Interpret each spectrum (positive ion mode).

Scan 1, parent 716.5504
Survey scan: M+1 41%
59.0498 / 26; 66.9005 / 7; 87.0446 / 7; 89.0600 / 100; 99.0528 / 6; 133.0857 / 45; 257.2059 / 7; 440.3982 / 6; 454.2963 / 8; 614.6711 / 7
C36H78NO12+; most likely C36H74O12 as [M+NH4]+. No structure assigned. Likely class: Organooxygen compounds. tR 115 s. CE 30.
Peak formulas, by exact mass: 133.0857 C6H13O3+; 89.0600 C4H9O2+; 87.0446 C4H7O2+; 59.0498 C3H7O+
Chance of each structure for C36H74O12 [M+NH4]+: CCCCCCCCCCCCCCOCCOCCOCCOCCOCCOCCOCCOCCOCCOCCOCCO (0.30); something else (0.70)

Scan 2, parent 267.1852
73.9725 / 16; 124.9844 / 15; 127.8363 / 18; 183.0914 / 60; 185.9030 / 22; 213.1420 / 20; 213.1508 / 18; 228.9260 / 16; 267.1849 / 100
Tentative composition C18H23N2+. This ion alone may not settle the call. The spectrum may be mixed. tR 115 s. CE 30.

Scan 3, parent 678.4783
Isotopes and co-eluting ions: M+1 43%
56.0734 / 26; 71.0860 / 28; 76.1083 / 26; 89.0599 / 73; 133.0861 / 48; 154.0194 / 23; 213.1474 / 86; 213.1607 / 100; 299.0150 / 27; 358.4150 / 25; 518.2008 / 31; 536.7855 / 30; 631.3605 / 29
C35H68NO11+; most likely C35H64O11 as [M+NH4]+. No structure assigned. Some main peaks are unassigned, so the spectrum may be mixed. tR 115 s. CE 30.

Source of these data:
Instrument: Thermo Q Exactive HF-X Orbitrap
Run details: run type: pooled QC; method: reversed phase C30, polarity switching; material: Blood (plasma); sample source: Plasma VLDL Fraction; sec fraction: QC Pool; chromatography: Reversed phase; Thermo Accucore C30 (150 x 2.1 mm, 2.6 µm)
Title: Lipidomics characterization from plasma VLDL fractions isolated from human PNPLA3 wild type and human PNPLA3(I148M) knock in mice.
